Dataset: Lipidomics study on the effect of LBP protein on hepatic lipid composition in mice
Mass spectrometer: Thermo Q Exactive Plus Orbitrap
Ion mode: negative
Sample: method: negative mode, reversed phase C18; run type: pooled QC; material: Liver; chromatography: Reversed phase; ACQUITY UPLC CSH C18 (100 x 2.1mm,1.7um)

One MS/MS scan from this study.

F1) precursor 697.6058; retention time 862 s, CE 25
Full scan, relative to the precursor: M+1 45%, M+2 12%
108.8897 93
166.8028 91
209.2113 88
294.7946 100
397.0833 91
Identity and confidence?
Likely inorganic or metal-containing ion. Confidence 0.65.
